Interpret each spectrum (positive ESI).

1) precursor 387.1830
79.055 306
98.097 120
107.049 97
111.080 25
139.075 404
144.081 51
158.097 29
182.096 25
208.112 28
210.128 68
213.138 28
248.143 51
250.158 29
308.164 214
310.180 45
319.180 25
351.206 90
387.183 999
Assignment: Neutral losses: HCl to 351.206. Small ions: 158.097 C11H12N+, 144.081 C10H10N+, 98.097 C6H12N+, 79.055 C6H7+. Formula candidates: C22H28ClN2O2+ 0.26. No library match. tR 150 s.

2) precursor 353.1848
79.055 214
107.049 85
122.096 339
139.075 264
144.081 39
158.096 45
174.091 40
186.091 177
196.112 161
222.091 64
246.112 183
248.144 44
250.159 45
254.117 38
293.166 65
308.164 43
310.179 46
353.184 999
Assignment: Likely formula C21H24N2O3 ([M+H]+, ion C21H25N2O3+). This scan alone may not settle the call. Confidence 0.77. tR 143 s.
Peak assignments: 79.055: C6H7+; 107.049: C7H7O+; 122.096: C8H12N+; 139.075: C8H11O2+; 144.081: C10H10N+; 158.096: C11H12N+ (C10H13NO3 lost); 174.091: C11H12NO+ (C10H13NO2 lost); 186.091: C12H12NO+ (C9H13NO2 lost); 196.112: C14H14N+ (C7H11NO3 lost); 222.091: C15H12NO+ (C6H13NO2 lost); 246.112: C14H16NO3+ (C7H9N lost); 248.144: C18H18N+ (C3H7NO3 lost); 250.159: C18H20N+ (C3H5NO3 lost); 254.117: C16H16NO2+ (C5H9NO lost); 293.166: C19H21N2O+ (C2H4O2 lost); 308.164: C20H22NO2+ (CH3NO lost); 310.179: C20H24NO2+ (HNCO lost); 353.184: precursor

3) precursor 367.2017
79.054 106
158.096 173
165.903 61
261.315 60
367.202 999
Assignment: Likely formula C22H26N2O3 ([M+H]+, ion C22H27N2O3+). Confidence 0.76. tR 133 s.
Ranked candidates for C22H26N2O3 [M+H]+: COC(=O)C1=COC(C)C2CN3CCc4c([nH]c5cc(C)ccc45)C3CC12 0.09; COC(=O)C1=COC(C)C2CN3CCc4c([nH]c5ccc(C)cc45)C3CC12 0.04; COC(=O)C1=CN2CCc3c([nH]c4c(C)cccc34)C2C2C1CC(O)C2C 0.04; not listed 0.83
Peak assignments: 79.054: C6H7+; 158.096: C11H12N+; 367.202: precursor

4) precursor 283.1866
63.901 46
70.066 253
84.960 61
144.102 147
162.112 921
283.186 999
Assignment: [M+H]+ of C11H26N2O6, probably Bis-tris propane, OCC(CO)(CO)NCCCNC(CO)(CO)CO. Class: Organonitrogen compounds. Confidence 0.73. tR 129 s.
Ranked candidates for C11H26N2O6 [M+H]+: Bis-tris propane, OCC(CO)(CO)NCCCNC(CO)(CO)CO 0.73; not listed 0.27
Peak assignments: 70.066: C4H8N+; 144.102: C7H14NO2+ (C4H13NO4 lost); 162.112: C7H16NO3+ (*CCCNC(CO)(CO)CO); 283.186: precursor

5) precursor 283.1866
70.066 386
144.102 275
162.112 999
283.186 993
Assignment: [M+H]+ of C11H26N2O6, probably Bis-tris propane, OCC(CO)(CO)NCCCNC(CO)(CO)CO. Class: Organonitrogen compounds. Confidence 0.73. tR 132 s.
Ranked candidates for C11H26N2O6 [M+H]+: Bis-tris propane, OCC(CO)(CO)NCCCNC(CO)(CO)CO 0.73; not listed 0.27
Peak assignments: 70.066: C4H8N+; 144.102: C7H14NO2+ (C4H13NO4 lost); 162.112: C7H16NO3+ (*CCCNC(CO)(CO)CO); 283.186: precursor

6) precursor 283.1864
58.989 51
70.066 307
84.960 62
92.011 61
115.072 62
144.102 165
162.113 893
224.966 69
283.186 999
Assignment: [M+H]+ of C11H26N2O6, probably Bis-tris propane, OCC(CO)(CO)NCCCNC(CO)(CO)CO. Class: Organonitrogen compounds. Confidence 0.72. tR 137 s.
Ranked candidates for C11H26N2O6 [M+H]+: Bis-tris propane, OCC(CO)(CO)NCCCNC(CO)(CO)CO 0.72; not listed 0.28
Peak assignments: 70.066: C4H8N+; 144.102: C7H14NO2+ (C4H13NO4 lost); 162.113: C7H16NO3+ (*CCCNC(CO)(CO)CO); 283.186: precursor

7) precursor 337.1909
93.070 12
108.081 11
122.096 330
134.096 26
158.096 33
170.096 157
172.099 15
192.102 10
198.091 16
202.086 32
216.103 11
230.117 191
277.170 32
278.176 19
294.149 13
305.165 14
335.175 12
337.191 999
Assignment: Best ion formula, uncertain: C21H25N2O2+. Confidence 0.51. tR 142 s.
Peak assignments: 122.096: C8H12N+; 134.096: C9H12N+; 158.096: C11H12N+ (C10H13NO2 lost); 170.096: C12H12N+ (C9H13NO2 lost); 198.091: C13H12NO+ (C8H13NO lost); 202.086: C12H12NO2+ (C9H13N lost); 230.117: C14H16NO2+ (C7H9N lost); 277.170: C19H21N2+ (C2H4O2 lost); 305.165: C20H21N2O+ (CH4O lost); 337.191: precursor

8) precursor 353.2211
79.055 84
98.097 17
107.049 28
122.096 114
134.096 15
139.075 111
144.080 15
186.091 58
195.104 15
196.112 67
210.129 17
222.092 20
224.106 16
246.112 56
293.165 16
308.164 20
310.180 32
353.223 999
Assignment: Best ion formula, uncertain: C22H29N2O2+. Confidence 0.62. tR 143 s.
Peak assignments: 79.055: C6H7+; 98.097: C6H12N+; 107.049: C7H7O+; 122.096: C8H12N+; 134.096: C9H12N+; 139.075: C8H11O2+; 144.080: C10H10N+; 186.091: C12H12NO+ (C10H17NO lost); 195.104: C14H13N+•; 196.112: C14H14N+ (C8H15NO2 lost); 210.129: C15H16N+ (C7H13NO2 lost); 222.092: C15H12NO+ (C7H17NO lost); 224.106: C15H14NO+ (C7H15NO lost); 293.165: C19H21N2O+ (C3H8O lost); 308.164: C20H22NO2+ (C2H7N lost); 310.180: C20H24NO2+ (C2H5N lost); 353.223: precursor

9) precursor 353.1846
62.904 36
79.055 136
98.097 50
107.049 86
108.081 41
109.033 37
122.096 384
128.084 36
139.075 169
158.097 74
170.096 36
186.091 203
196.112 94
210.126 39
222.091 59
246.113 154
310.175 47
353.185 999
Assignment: Likely formula C21H24N2O3 ([M+H]+, ion C21H25N2O3+). This scan alone may not settle the call. Confidence 0.80. tR 146 s.
Peak assignments: 79.055: C6H7+; 98.097: C6H12N+; 107.049: C7H7O+; 108.081: C7H10N+; 122.096: C8H12N+; 139.075: C8H11O2+; 158.097: C11H12N+ (C10H13NO3 lost); 170.096: C12H12N+ (C9H13NO3 lost); 186.091: C12H12NO+ (C9H13NO2 lost); 196.112: C14H14N+ (C7H11NO3 lost); 210.126: C12H18O3+•; 222.091: C15H12NO+ (C6H13NO2 lost); 246.113: C14H16NO3+ (C7H9N lost); 353.185: precursor

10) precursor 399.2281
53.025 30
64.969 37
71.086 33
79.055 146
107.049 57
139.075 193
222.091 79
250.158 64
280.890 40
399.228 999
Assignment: Best ion formula, uncertain: C23H31N2O4+. Confidence 0.60. tR 134 s.
Ranked candidates for C23H30N2O4 [M+H]+: COc1cc(C(=O)N2CCN(CCCc3ccccc3)CC2)cc(OC)c1OC 0.16; CCc1ccc(CN2CCN(C(=O)c3cc(OC)c(OC)c(OC)c3)CC2)cc1 0.04; not listed 0.80
Peak assignments: 71.086: C5H11+; 79.055: C6H7+; 107.049: C7H7O+; 139.075: C8H11O2+; 222.091: C15H12NO+ (C8H19NO3 lost); 250.158: C18H20N+ (C5H11NO4 lost); 399.228: precursor

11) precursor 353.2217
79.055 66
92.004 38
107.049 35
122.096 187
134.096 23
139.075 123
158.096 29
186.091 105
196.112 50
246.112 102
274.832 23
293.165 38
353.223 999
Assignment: Best ion formula, uncertain: C22H29N2O2+. Confidence 0.62. tR 145 s.
Peak assignments: 79.055: C6H7+; 107.049: C7H7O+; 122.096: C8H12N+; 134.096: C9H12N+; 139.075: C8H11O2+; 158.096: C11H12N+ (C11H17NO2 lost); 186.091: C12H12NO+ (C10H17NO lost); 196.112: C14H14N+ (C8H15NO2 lost); 293.165: C19H21N2O+ (C3H8O lost); 353.223: precursor

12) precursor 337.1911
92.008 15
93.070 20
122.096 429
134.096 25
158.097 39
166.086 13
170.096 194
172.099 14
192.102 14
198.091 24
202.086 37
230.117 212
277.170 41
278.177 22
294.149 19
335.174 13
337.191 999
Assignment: Best ion formula, uncertain: C21H25N2O2+. Confidence 0.51. tR 145 s.
Peak assignments: 93.070: C7H9+; 122.096: C8H12N+; 134.096: C9H12N+; 158.097: C11H12N+ (C10H13NO2 lost); 170.096: C12H12N+ (C9H13NO2 lost); 198.091: C13H12NO+ (C8H13NO lost); 202.086: C12H12NO2+ (C9H13N lost); 230.117: C14H16NO2+ (C7H9N lost); 277.170: C19H21N2+ (C2H4O2 lost); 294.149: C19H20NO2+ (C2H5N lost); 337.191: precursor

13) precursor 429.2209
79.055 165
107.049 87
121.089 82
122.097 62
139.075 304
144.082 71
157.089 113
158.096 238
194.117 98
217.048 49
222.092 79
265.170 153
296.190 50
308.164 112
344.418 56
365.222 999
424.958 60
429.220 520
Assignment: Small ions: 158.096 C11H12N+, 144.082 C10H10N+, 122.097 C8H12N+, 79.055 C6H7+. Formula candidates: C24H33N2O3S+ 0.22. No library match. tR 129 s.

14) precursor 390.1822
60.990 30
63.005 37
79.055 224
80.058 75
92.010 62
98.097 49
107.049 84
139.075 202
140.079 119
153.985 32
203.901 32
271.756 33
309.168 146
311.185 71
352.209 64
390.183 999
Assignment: Small ions: 98.097 C6H12N+, 79.055 C6H7+. No confident formula. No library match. tR 148 s.

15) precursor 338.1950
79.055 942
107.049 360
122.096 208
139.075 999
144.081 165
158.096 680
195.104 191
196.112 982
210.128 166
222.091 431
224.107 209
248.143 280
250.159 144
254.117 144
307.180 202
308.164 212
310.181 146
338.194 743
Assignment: Best ion formula, uncertain: C21H25N2O2+. What was isolated is the M+1 isotope of that ion. Confidence 0.81. tR 140 s.

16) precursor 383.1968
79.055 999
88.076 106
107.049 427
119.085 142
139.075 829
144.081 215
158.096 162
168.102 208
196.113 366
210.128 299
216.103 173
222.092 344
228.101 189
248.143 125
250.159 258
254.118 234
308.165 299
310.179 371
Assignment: Likely formula C22H26N2O4 ([M+H]+, ion C22H27N2O4+). Confidence 0.78. tR 138 s.
Ranked candidates for C22H26N2O4 [M+H]+: 2-phenoxy-N-[2-[(2-phenoxyacetyl)amino]cyclohexyl]acetamide, O=C(COc1ccccc1)NC1CCCCC1NC(=O)COc1ccccc1 0.21; COCC(=O)N1C(CO)C(c2ccccc2)C12CN(Cc1ccccc1O)C2 (in silico) 0.07; not listed 0.72
Peak assignments: 79.055: C6H7+; 88.076: C4H10NO+; 107.049: C7H7O+; 119.085: C9H11+; 139.075: C8H11O2+; 144.081: C10H10N+; 158.096: C11H12N+; 168.102: C9H14NO2+; 196.113: C14H14N+ (C8H13NO4 lost); 210.128: C15H16N+ (C7H11NO4 lost); 216.103: C13H14NO2+ (C9H13NO2 lost); 222.092: C15H12NO+ (C7H15NO3 lost); 228.101: C14H14NO2+ (C8H13NO2 lost); 248.143: C18H18N+ (C4H9NO4 lost); 250.159: C18H20N+ (C4H7NO4 lost); 254.118: C16H16NO2+ (C6H11NO2 lost); 308.165: C20H22NO2+ (C2H5NO2 lost); 310.179: C20H24NO2+ (C2H3NO2 lost)

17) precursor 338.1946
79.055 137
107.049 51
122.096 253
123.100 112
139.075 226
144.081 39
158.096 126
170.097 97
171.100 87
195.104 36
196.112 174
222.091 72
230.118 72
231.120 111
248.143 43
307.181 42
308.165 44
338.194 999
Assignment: Small ions: 170.097 C12H12N+, 158.096 C11H12N+, 144.081 C10H10N+, 122.096 C8H12N+, 79.055 C6H7+. No confident formula. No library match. tR 149 s.

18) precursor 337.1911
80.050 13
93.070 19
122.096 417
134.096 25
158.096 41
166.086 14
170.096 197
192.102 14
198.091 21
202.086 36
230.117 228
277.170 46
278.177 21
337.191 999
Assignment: Best ion formula, uncertain: C21H25N2O2+. Confidence 0.51. tR 147 s.
Peak assignments: 93.070: C7H9+; 122.096: C8H12N+; 134.096: C9H12N+; 158.096: C11H12N+ (C10H13NO2 lost); 170.096: C12H12N+ (C9H13NO2 lost); 198.091: C13H12NO+ (C8H13NO lost); 202.086: C12H12NO2+ (C9H13N lost); 230.117: C14H16NO2+ (C7H9N lost); 277.170: C19H21N2+ (C2H4O2 lost); 337.191: precursor

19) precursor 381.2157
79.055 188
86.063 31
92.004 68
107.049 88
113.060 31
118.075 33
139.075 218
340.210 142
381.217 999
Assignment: Small ions: 113.060 C6H9O2+, 79.055 C6H7+. No confident formula. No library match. tR 149 s.

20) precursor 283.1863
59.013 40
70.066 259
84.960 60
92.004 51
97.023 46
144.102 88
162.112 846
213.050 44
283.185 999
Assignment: [M+H]+ of C11H26N2O6, probably Bis-tris propane, OCC(CO)(CO)NCCCNC(CO)(CO)CO. Class: Organonitrogen compounds. Confidence 0.72. tR 134 s.
Ranked candidates for C11H26N2O6 [M+H]+: Bis-tris propane, OCC(CO)(CO)NCCCNC(CO)(CO)CO 0.72; not listed 0.28
Peak assignments: 59.013: C2H3O2+; 70.066: C4H8N+; 144.102: C7H14NO2+ (C4H13NO4 lost); 162.112: C7H16NO3+ (*CCCNC(CO)(CO)CO); 283.185: precursor

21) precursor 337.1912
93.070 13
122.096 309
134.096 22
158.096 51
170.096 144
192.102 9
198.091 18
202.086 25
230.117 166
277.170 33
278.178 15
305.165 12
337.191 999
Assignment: Best ion formula, uncertain: C21H25N2O2+. Confidence 0.51. tR 150 s.
Peak assignments: 93.070: C7H9+; 122.096: C8H12N+; 134.096: C9H12N+; 158.096: C11H12N+ (C10H13NO2 lost); 170.096: C12H12N+ (C9H13NO2 lost); 198.091: C13H12NO+ (C8H13NO lost); 202.086: C12H12NO2+ (C9H13N lost); 230.117: C14H16NO2+ (C7H9N lost); 277.170: C19H21N2+ (C2H4O2 lost); 305.165: C20H21N2O+ (CH4O lost); 337.191: precursor

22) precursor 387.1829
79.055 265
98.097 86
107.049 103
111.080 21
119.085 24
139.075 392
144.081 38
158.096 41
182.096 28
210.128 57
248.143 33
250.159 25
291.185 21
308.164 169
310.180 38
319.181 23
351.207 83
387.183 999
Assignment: Neutral losses: HCl to 351.207. Small ions: 158.096 C11H12N+, 144.081 C10H10N+, 119.085 C9H11+, 98.097 C6H12N+, 79.055 C6H7+. Formula candidates: C22H28ClN2O2+ 0.23. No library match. tR 147 s.

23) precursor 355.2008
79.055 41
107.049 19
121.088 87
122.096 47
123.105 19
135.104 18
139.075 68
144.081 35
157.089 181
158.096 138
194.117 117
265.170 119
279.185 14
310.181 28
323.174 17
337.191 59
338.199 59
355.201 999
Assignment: Best ion formula, uncertain: C21H27N2O3+. Confidence 0.54. tR 139 s.
Peak assignments: 79.055: C6H7+; 107.049: C7H7O+; 121.088: C8H11N+•; 122.096: C8H12N+; 139.075: C8H11O2+; 144.081: C10H10N+; 157.089: C11H11N+•; 158.096: C11H12N+ (C10H15NO3 lost); 194.117: C11H16NO2+ (C10H11NO lost); 265.170: C18H21N2+ (C3H6O3 lost); 279.185: C19H23N2+ (C2H4O3 lost); 310.181: C20H24NO2+ (CH3NO lost); 323.174: C20H23N2O2+ (CH4O lost); 337.191: C21H25N2O2+ (H2O lost); 338.199: C21H26N2O2+•; 355.201: precursor

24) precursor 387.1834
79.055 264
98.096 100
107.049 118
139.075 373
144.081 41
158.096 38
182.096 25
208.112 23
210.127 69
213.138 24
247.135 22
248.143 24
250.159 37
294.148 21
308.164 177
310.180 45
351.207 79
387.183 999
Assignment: Neutral losses: HCl to 351.207. Small ions: 158.096 C11H12N+, 144.081 C10H10N+, 98.096 C6H12N+, 79.055 C6H7+. Formula candidates: C22H28ClN2O2+ 0.27. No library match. tR 142 s.

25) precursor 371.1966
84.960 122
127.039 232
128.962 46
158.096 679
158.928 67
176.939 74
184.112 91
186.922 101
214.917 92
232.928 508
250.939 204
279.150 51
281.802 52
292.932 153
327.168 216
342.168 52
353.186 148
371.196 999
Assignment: Likely formula C21H26N2O4 ([M+H]+, ion C21H27N2O4+). tR 131 s.

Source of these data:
Instrument: LTQ Orbitrap
Preparation in this study: Pure compounds analysed by LC-MS/MS on an LTQ Orbitrap in positive ion mode.
This injection: run type: standard; material: pure plant-isolated natural compound; method: LTQ Orbitrap, positive mode
Data set: MSMS-Chooser-[PF078-Stds-01]
Keywords: Natural produtcs, Plant isolated compounds, Pure compounds
